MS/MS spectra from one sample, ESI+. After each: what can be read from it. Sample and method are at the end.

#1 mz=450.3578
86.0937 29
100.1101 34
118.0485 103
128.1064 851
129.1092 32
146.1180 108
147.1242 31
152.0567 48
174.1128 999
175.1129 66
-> Tentative composition C27H48NO4+. Confidence 0.60. RT = 443 s.
Fragment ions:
128.1064 C7H14NO+
146.1180 C7H16NO2+
174.1128 C8H16NO3+
175.1129 C12H15O+

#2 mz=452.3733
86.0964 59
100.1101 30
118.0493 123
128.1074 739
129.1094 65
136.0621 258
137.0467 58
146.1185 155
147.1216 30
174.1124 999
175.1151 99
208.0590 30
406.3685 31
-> Tentative composition C27H50NO4+. This scan alone may not settle the call. Confidence 0.85. RT = 453 s.
Fragment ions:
86.0964 C5H12N+
118.0493 C4H8NO3+
128.1074 C7H14NO+
146.1185 C7H16NO2+
174.1124 C8H16NO3+

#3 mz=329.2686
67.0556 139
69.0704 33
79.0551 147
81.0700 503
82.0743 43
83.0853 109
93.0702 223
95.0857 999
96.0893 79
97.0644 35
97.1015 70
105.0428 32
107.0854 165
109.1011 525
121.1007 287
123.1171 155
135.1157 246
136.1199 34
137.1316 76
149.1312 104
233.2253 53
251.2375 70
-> [M+H]+ of C19H36O4; a weak lead is Avocadene 1-acetate, C=CCCCCCCCCCCCC(O)CC(O)COC(C)=O or something close to it. Class: Fatty Acyls. Confidence 0.66. RT = 462 s.
Fragment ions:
79.0551 C6H7+
81.0700 C6H9+
83.0853 C6H11+
93.0702 C7H9+
95.0857 C7H11+
97.1015 C7H13+
107.0854 C8H11+
109.1011 C8H13+
121.1007 C9H13+
123.1171 C9H15+
135.1157 C10H15+
137.1316 C10H17+
149.1312 C11H17+
233.2253 C17H29+
251.2375 C17H31O+
Structure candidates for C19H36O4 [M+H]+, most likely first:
Avocadene 1-acetate, C=CCCCCCCCCCCCC(O)CC(O)COC(C)=O 66%
[(3R,5R)-1,3-dihydroxyheptadec-16-en-5-yl] acetate, C=CCCCCCCCCCCC(CC(O)CCO)OC(C)=O 7%
3,5-dihydroxyheptadec-16-enyl acetate, C=CCCCCCCCCCCC(O)CC(O)CCOC(C)=O 5%
1,5-dihydroxyheptadec-16-en-3-yl acetate, C=CCCCCCCCCCCC(O)CC(CCO)OC(C)=O 4%
something else 18%

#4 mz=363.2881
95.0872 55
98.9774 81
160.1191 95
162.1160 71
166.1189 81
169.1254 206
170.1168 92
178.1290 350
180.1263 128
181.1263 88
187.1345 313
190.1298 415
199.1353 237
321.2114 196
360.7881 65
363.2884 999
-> The ion is C21H40NaO3+. Another ion of the same compound would help confirm this. Some main peaks are unassigned, so the spectrum may be mixed. RT = 473 s

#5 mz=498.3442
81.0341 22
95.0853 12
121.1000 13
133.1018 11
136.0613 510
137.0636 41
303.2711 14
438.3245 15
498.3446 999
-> Tentative composition C28H44N5O3+. Confidence 0.60. RT = 478 s.
Fragment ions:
81.0341 C5H5O+
136.0613 C5H6N5+
498.3446 C28H44N5O3+ (precursor)

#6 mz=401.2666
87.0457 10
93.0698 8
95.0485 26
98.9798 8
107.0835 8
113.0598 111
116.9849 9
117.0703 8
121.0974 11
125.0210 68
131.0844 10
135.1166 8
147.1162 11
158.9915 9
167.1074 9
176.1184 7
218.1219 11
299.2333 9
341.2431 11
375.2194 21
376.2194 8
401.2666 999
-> Ion C23H38NaO4+, likely [M+Na]+ of C23H38O4; structure open. Confidence 0.87. RT = 507 s.
Fragment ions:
93.0698 C7H9+
95.0485 C6H7O+
113.0598 C6H9O2+
117.0703 C9H9+
125.0210 C4H6NaO3+
131.0844 C10H11+
135.1166 C10H15+
147.1162 C11H15+
167.1074 C10H15O2+
299.2333 C19H32NaO+
341.2431 C21H34NaO2+
401.2666 C23H38NaO4+ (precursor)
Structure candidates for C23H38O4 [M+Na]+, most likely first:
Persenone A, CCCCCC=CCC=CCCCCCC=CC(=O)CC(O)COC(C)=O 7%
CCC=CC=CC=CCCCCCCCCC1(C)CC(C)(CC(=O)O)OO1 6%
something else 87%

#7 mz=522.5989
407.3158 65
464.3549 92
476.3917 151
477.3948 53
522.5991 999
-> Tentative composition C36H76N+. RT = 541 s

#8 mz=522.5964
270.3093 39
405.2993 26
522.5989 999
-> Tentative composition C36H76N+. This scan alone may not settle the call. RT = 544 s

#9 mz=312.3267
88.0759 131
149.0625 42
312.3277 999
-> The ion is C20H42NO+. Confidence 0.98. RT = 564 s.
Fragment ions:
88.0759 C4H10NO+
312.3277 C20H42NO+ (precursor)

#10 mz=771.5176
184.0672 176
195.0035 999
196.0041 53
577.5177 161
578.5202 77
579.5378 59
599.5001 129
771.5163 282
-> Ion C40H77NaO10P+, likely [M+Na]+ of C40H77O10P; structure open. Class: Glycerophospholipids. Confidence 0.88. RT = 614 s.
Fragment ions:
195.0035 C3H9NaO6P+
579.5378 C37H71O4+
771.5163 C40H77NaO10P+ (precursor)

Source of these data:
Mass spectrometer: maXis
Run type: blank
Method: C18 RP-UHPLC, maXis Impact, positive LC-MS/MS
Data set: GFOP - Food - Plate13 complex
